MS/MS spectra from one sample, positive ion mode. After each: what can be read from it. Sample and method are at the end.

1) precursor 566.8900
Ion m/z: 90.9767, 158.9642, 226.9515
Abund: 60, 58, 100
Likely inorganic or metal-containing ion. Elutes at 5.8 min.

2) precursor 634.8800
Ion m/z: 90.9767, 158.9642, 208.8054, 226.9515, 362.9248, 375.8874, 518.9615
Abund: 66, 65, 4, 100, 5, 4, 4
Likely inorganic or metal-containing ion. Elutes at 5.8 min.

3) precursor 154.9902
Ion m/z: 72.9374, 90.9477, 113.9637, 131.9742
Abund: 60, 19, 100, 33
Likely inorganic or metal-containing ion. Elutes at 5.8 min.

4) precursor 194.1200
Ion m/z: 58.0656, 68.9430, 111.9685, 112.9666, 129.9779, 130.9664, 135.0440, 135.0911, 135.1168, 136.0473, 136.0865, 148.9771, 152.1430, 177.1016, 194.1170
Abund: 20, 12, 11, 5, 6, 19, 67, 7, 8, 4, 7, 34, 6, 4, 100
Likely formula C11H15NO2 ([M+H]+, ion C11H16NO2+). Elutes at 5.9 min.
Annotated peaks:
194.1170 precursor
135.1168 C10H15+ (CHNO2 lost)
135.0440 C8H7O2+ (C3H9N lost)
58.0656 C3H8N+ (C8H8O2 lost)
Structure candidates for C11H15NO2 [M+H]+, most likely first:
Butyl 4-aminobenzoate, CCCCOC(=O)c1ccc(N)cc1 (0.07)
CNC(C)Cc1cccc(C(=O)O)c1 (in silico) (0.03)
1,3-Benzodioxolylbutanamine, CCC(N)Cc1ccc2c(c1)OCO2 (0.03)
not listed (0.87)

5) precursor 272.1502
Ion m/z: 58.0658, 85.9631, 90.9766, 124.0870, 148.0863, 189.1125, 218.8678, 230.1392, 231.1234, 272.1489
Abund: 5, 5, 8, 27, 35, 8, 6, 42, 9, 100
Losses from the precursor: C2H2O to 230.1392. Elutes at 5.9 min.

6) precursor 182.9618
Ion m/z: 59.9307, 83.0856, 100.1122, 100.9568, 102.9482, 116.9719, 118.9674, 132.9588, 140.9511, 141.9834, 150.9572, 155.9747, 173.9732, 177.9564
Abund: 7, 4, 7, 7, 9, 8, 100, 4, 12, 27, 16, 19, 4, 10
Likely inorganic or metal-containing ion. Elutes at 5.9 min.

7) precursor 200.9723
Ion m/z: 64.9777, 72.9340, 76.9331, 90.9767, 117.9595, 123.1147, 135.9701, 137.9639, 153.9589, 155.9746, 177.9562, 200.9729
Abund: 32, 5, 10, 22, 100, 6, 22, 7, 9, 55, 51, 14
Likely inorganic or metal-containing ion. Elutes at 5.9 min.

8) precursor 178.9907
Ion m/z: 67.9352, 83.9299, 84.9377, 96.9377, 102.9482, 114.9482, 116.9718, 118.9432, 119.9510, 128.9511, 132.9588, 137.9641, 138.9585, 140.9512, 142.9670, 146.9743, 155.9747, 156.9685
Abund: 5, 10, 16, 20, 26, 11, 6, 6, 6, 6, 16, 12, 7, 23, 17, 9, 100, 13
Likely inorganic or metal-containing ion. Elutes at 5.9 min.

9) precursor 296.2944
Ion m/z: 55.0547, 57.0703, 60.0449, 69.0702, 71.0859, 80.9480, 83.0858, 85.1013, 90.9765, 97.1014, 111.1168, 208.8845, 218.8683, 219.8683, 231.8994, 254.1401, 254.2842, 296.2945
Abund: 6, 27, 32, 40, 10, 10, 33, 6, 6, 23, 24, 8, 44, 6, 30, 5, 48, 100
Losses from the precursor: C2H2O to 254.2842. Elutes at 5.9 min.

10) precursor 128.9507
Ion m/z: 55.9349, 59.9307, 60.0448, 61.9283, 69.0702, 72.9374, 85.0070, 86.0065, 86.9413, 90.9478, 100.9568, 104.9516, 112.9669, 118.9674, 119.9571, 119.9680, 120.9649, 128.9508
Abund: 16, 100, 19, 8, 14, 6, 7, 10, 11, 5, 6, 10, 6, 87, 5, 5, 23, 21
Likely inorganic or metal-containing ion. Elutes at 5.9 min.

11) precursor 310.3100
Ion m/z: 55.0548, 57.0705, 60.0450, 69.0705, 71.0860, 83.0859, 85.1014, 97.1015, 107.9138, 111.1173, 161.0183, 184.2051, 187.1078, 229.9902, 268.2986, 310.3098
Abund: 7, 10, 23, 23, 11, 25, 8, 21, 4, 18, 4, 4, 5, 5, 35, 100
The ion is C20H40NO+. Elutes at 5.9 min.
Annotated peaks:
310.3098 precursor
184.2051 C12H26N+ (C8H14O lost)
111.1173 C8H15+ (C12H25NO lost)
97.1015 C7H13+
85.1014 C6H13+
83.0859 C6H11+
71.0860 C5H11+
69.0705 C5H9+
60.0450 C2H6NO+
57.0705 C4H9+
55.0548 C4H7+
Structure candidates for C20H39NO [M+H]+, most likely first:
N-[(Z)-octadec-9-enyl]acetamide, CCCCCCCCC=CCCCCCCCCNC(C)=O (0.30)
not listed (0.70)

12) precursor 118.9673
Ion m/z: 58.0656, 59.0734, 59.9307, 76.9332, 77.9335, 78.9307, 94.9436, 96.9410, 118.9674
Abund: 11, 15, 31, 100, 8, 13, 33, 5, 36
Likely inorganic or metal-containing ion. Elutes at 5.9 min.

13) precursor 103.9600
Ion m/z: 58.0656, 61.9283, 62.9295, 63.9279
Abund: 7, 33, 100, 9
Likely inorganic or metal-containing ion. Elutes at 5.9 min.

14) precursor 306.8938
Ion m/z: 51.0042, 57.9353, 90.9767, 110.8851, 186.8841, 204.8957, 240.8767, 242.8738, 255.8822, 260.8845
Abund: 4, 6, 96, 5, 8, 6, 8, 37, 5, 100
Likely inorganic or metal-containing ion. Elutes at 5.9 min.

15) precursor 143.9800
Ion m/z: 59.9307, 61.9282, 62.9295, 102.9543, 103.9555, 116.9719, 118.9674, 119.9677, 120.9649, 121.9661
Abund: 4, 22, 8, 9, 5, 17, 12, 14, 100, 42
Likely inorganic or metal-containing ion. Elutes at 5.9 min.

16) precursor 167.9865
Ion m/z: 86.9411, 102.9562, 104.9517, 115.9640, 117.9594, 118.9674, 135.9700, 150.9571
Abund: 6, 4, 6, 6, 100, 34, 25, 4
Likely inorganic or metal-containing ion. Elutes at 5.9 min.

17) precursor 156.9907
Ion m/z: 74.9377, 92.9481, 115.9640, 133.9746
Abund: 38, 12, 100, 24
Likely inorganic or metal-containing ion. Elutes at 5.9 min.

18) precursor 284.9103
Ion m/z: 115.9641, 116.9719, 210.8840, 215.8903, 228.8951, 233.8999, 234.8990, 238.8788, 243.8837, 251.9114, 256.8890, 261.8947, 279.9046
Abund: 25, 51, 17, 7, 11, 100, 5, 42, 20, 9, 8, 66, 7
Likely inorganic or metal-containing ion. Elutes at 5.9 min.

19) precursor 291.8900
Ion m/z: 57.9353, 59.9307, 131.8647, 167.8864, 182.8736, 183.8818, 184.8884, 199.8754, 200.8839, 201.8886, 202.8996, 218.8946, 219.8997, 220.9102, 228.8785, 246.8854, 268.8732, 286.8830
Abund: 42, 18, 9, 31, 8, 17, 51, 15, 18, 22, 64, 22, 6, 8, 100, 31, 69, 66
Likely inorganic or metal-containing ion. Elutes at 5.9 min.

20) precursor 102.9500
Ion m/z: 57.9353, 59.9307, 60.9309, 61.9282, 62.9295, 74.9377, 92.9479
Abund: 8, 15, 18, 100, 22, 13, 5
Likely inorganic or metal-containing ion. Elutes at 5.9 min.

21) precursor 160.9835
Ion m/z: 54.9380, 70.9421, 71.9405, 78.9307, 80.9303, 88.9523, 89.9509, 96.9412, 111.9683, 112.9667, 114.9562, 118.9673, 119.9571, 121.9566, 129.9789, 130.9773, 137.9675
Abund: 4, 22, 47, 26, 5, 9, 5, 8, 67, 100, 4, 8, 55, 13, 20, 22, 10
Likely inorganic or metal-containing ion. Elutes at 5.9 min.

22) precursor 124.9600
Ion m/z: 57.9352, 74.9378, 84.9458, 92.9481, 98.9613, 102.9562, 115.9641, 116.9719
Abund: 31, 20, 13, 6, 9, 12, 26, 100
Likely inorganic or metal-containing ion. Elutes at 5.9 min.

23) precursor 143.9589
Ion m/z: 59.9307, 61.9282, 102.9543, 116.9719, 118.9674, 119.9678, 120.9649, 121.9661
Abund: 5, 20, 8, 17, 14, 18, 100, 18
Likely inorganic or metal-containing ion. Elutes at 5.9 min.

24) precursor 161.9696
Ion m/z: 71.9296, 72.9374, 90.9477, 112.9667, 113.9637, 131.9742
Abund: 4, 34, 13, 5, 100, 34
Likely inorganic or metal-containing ion. Elutes at 6.0 min.

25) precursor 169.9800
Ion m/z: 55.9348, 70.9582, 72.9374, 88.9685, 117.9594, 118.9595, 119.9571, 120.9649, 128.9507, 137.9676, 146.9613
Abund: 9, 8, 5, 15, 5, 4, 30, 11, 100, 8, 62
Likely inorganic or metal-containing ion. Elutes at 6.0 min.

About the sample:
Mass spectrometer: Q Exactive
Method: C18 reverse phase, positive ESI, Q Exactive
Run type: blank
Project: ABX 3D Mouse Plates 17-21
Keywords: Antibiotics, mouse models
Repository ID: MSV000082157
